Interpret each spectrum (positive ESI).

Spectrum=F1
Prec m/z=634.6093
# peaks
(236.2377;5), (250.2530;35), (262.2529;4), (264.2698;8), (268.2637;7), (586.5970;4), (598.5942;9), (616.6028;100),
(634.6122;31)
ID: Ion C41H80NO3+, likely [M+H]+ of C41H79NO3; structure open. Likely class: Sphingolipids. Retention time: 8.3 min.
Assigned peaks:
- m/z 236.2377 C16H30N+
- m/z 250.2530 C17H32N+
- m/z 262.2529 C18H32N+
- m/z 264.2698 C18H34N+
- m/z 268.2637 C17H34NO+
- m/z 586.5970 C40H76NO+ (CH4O2 lost)
- m/z 598.5942 C41H76NO+ (2 H2O lost)
- m/z 616.6028 C41H78NO2+ (H2O lost)
- m/z 634.6122 C41H80NO3+ (precursor)

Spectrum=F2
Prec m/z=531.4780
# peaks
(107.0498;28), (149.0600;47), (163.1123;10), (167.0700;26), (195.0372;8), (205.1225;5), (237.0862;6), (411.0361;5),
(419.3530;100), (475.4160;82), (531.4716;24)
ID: Likely Irganox 1076, CCCCCCCCCCCCCCCCCCOC(=O)CCc1cc(C(C)(C)C)c(O)c(C(C)(C)C)c1 or a close isomer (C35H62O3, [M+H]+). Likely class: Fatty Acyls. Retention time: 8.3 min.
Ranked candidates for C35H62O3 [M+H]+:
- 77% Irganox 1076, CCCCCCCCCCCCCCCCCCOC(=O)CCc1cc(C(C)(C)C)c(O)c(C(C)(C)C)c1
- 23% other
Assigned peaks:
- m/z 107.0498 C7H7O+
- m/z 149.0600 C9H9O2+
- m/z 163.1123 C11H15O+
- m/z 167.0700 C9H11O3+
- m/z 205.1225 C13H17O2+
- m/z 419.3530 C27H47O3+ (C8H16 lost)
- m/z 475.4160 C31H55O3+ (C4H8 lost)

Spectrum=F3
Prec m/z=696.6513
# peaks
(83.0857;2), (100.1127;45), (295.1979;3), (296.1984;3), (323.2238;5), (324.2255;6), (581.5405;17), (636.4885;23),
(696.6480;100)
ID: Ion formula probably C43H86NO5+. Retention time: 8.5 min.
Ranked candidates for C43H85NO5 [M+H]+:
- 12% CC(C)CCC(COC(=O)CCCCCCCC(CCCCCCCC(=O)OCC(CCC(C)C)C(C)C)OCCCCN(C)C)C(C)C
- 4% CCCCCCCCCCCCCCCCCC(=O)OCC(COCCN(CC)CC)OC(=O)CCCCCCCCCCCCCCC (in silico)
- 84% other
Assigned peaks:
- m/z 83.0857 C6H11+
- m/z 100.1127 C6H14N+
- m/z 323.2238 C19H31O4+
- m/z 696.6480 C43H86NO5+ (precursor)

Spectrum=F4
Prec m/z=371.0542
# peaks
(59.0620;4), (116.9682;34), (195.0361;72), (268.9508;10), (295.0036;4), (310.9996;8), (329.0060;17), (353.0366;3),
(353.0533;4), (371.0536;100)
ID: Reads as metal adduct ion. Retention time: 9.3 min.

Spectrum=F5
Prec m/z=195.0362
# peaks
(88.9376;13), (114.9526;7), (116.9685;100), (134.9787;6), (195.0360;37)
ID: Reads as inorganic or metal-containing ion. Retention time: 8.8 min.

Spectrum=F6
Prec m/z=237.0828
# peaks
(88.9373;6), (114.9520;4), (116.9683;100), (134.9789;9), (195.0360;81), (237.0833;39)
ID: Reads as calcium adduct ion (CaC8H21O3S+). Retention time: 8.8 min.

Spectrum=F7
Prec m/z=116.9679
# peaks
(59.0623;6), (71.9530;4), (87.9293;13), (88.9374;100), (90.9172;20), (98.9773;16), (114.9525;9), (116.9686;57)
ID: Reads as inorganic or metal-containing ion. Retention time: 8.8 min.

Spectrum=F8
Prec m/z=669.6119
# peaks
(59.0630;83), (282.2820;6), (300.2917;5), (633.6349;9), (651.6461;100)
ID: Ion formula probably C40H81N2O5+. This ion alone may not settle the call. Retention time: 8.7 min.

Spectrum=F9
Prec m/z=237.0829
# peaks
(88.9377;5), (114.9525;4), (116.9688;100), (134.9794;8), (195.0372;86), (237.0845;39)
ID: Reads as calcium adduct ion (CaC8H21O3S+). Retention time: 8.2 min.

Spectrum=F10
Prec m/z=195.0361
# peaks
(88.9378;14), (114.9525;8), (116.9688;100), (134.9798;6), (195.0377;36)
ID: Reads as inorganic or metal-containing ion. Retention time: 9.3 min.

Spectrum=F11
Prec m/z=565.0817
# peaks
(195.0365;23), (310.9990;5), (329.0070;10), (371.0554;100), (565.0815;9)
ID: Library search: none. Tentative formulas, best first: C27H22N2O8PS+ (100% of fragment height). Retention time: 8.7 min.

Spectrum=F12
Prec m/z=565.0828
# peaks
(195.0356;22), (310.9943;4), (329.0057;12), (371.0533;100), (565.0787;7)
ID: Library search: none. Tentative formulas, best first: C16H27N2O16P2+ (100% of fragment height). Retention time: 9.3 min.

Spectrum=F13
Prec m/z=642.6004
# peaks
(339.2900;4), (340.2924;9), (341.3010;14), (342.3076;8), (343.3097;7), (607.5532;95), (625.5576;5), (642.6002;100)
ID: The ion is C39H80NO5+. Retention time: 8.5 min.

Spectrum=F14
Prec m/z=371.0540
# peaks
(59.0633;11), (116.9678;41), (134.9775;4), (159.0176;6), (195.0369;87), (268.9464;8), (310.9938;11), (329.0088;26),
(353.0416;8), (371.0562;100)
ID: Reads as metal adduct ion. Retention time: 8.7 min.

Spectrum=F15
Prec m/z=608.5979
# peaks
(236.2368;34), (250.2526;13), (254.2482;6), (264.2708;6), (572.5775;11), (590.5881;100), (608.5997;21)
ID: Tentatively the lipid Cer 39:1;O2 (C39H77NO3, [M+H]+). Retention time: 8.3 min.
Assigned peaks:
- m/z 236.2368 C16H30N+
- m/z 250.2526 C17H32N+
- m/z 254.2482 C16H32NO+
- m/z 264.2708 C18H34N+
- m/z 572.5775 C39H74NO+ (2 H2O lost)
- m/z 590.5881 C39H76NO2+ (H2O lost)
- m/z 608.5997 C39H78NO3+ (precursor)

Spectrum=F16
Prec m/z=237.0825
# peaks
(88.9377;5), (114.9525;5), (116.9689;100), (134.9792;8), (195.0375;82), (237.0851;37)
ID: Reads as calcium adduct ion (CaC8H21O3S+). Retention time: 9.5 min.

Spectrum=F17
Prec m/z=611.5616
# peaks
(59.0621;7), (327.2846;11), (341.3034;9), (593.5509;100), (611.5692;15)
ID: Ion formula probably C38H75O5+. Retention time: 8.8 min.
Assigned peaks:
- m/z 341.3034 C21H41O3+
- m/z 593.5509 C38H73O4+ (H2O lost)
- m/z 611.5692 C38H75O5+ (precursor)

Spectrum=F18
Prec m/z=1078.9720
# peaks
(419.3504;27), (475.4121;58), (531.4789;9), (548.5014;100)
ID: Ion formula probably C70H128NO6+. This ion alone may not settle the call. Some main peaks are unassigned, so the spectrum may be mixed. Retention time: 8.3 min.

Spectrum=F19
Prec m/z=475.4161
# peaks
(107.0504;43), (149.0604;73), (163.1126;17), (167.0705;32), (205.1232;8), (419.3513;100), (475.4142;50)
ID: [M+H]+ of C31H54O3; a weak lead is octadecyl 3-(3-tert-butyl-4-hydroxyphenyl)propanoate, CCCCCCCCCCCCCCCCCCOC(=O)CCc1ccc(O)c(C(C)(C)C)c1 or something close to it. Retention time: 8.3 min.
Ranked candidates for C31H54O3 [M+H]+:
- 58% octadecyl 3-(3-tert-butyl-4-hydroxyphenyl)propanoate, CCCCCCCCCCCCCCCCCCOC(=O)CCc1ccc(O)c(C(C)(C)C)c1
- 6% tetradecyl 3-(3,5-ditert-butyl-4-hydroxyphenyl)propanoate, CCCCCCCCCCCCCCOC(=O)CCc1cc(C(C)(C)C)c(O)c(C(C)(C)C)c1
- 4% octadecan-2-yl 3-(3-tert-butyl-4-hydroxyphenyl)propanoate, CCCCCCCCCCCCCCCCC(C)OC(=O)CCc1ccc(O)c(C(C)(C)C)c1
- 4% octadecyl 3-(2-tert-butyl-4-hydroxyphenyl)propanoate, CCCCCCCCCCCCCCCCCCOC(=O)CCc1ccc(O)cc1C(C)(C)C
- 28% other
Assigned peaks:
- m/z 107.0504 C7H7O+
- m/z 149.0604 C9H9O2+
- m/z 163.1126 C11H15O+
- m/z 167.0705 C9H11O3+
- m/z 205.1232 C13H17O2+
- m/z 419.3513 C27H47O3+ (C4H8 lost)
- m/z 475.4142 C31H55O3+ (precursor)

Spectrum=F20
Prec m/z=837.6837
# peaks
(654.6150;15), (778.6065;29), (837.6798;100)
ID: Probably SM 42:1;O2, C47H95N2O6P, as [M+Na]+. Retention time: 8.5 min.
Assigned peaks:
- m/z 778.6065 C44H86NNaO6P+ (C3H9N lost)
- m/z 837.6798 C47H95N2NaO6P+ (precursor)

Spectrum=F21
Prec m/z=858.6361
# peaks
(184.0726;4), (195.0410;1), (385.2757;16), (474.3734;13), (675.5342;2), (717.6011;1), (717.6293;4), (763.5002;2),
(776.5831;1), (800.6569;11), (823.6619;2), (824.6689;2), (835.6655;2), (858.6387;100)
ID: Ion formula probably C51H89NO7P+. This scan alone may not settle the call. Retention time: 8.4 min.
Assigned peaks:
- m/z 184.0726 C5H15NO4P+
- m/z 195.0410 C6H12O5P+
- m/z 385.2757 C25H37O3+
- m/z 717.6293 C46H86O3P+ (C5H3NO4 lost)
- m/z 858.6387 C51H89NO7P+ (precursor)

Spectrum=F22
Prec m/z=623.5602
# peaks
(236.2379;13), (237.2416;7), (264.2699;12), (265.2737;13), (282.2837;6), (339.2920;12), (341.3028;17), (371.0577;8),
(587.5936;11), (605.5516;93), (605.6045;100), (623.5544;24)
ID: The ion is C39H75O5+. Retention time: 8.6 min.

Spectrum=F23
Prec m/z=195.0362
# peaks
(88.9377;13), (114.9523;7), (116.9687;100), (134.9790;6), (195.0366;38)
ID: Reads as inorganic or metal-containing ion. Retention time: 8.4 min.

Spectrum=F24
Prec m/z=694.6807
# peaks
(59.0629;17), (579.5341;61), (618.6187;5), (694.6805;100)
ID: Reads as inorganic or metal-containing ion. Retention time: 8.7 min.

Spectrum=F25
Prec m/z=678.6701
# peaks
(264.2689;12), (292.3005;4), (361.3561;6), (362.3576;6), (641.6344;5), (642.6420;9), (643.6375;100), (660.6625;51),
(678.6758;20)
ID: Tentatively the lipid Cer 44:1;O2 (C44H87NO3, [M+H]+). Retention time: 9.4 min.
Assigned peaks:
- m/z 264.2689 C18H34N+
- m/z 292.3005 C20H38N+
- m/z 643.6375 C44H83O2+ (H2O + NH3 lost)
- m/z 660.6625 C44H86NO2+ (H2O lost)
- m/z 678.6758 C44H88NO3+ (precursor)

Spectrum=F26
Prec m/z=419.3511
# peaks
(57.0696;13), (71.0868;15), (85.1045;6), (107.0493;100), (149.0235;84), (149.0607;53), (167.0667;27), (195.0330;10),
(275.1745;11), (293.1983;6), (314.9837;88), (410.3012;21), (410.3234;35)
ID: The ion is C27H47O3+. May be an in-source fragment. Retention time: 8.3 min.

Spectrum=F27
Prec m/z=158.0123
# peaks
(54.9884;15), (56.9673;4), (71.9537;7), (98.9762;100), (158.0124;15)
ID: Reads as inorganic or metal-containing ion. Retention time: 8.8 min.

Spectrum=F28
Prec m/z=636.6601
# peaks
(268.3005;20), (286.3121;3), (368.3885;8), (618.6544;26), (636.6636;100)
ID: [M+H]+ of C42H85NO2; a weak lead is N-[(2S,3R)-3-hydroxyoctadecan-2-yl]tetracosanamide, CCCCCCCCCCCCCCCCCCCCCCCC(=O)NC(C)C(O)CCCCCCCCCCCCCCC or something close to it. Retention time: 9.4 min.
Ranked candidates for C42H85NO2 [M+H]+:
- 53% N-[(2S,3R)-3-hydroxyoctadecan-2-yl]tetracosanamide, CCCCCCCCCCCCCCCCCCCCCCCC(=O)NC(C)C(O)CCCCCCCCCCCCCCC
- 5% N-(1-hydroxyoctadecan-2-yl)tetracosanamide, CCCCCCCCCCCCCCCCCCCCCCCC(=O)NC(CO)CCCCCCCCCCCCCCCC
- 42% other
Assigned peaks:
- m/z 268.3005 C18H38N+
- m/z 286.3121 C18H40NO+
- m/z 368.3885 C24H50NO+
- m/z 618.6544 C42H84NO+ (H2O lost)
- m/z 636.6636 C42H86NO2+ (precursor)

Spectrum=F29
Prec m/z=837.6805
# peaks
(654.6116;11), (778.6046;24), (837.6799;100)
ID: Probably SM 42:1;O2, C47H95N2O6P, as [M+Na]+. Retention time: 8.8 min.
Assigned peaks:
- m/z 778.6046 C44H86NNaO6P+ (C3H9N lost)
- m/z 837.6799 C47H95N2NaO6P+ (precursor)

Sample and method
Species: Homo sapiens
Study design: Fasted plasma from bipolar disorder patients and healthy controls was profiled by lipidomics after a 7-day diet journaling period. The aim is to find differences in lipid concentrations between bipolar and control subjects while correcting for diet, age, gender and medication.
Material: fasted plasma
Clinical group: bipolar disorder (type I)
Method: positive mode QTOF
Title: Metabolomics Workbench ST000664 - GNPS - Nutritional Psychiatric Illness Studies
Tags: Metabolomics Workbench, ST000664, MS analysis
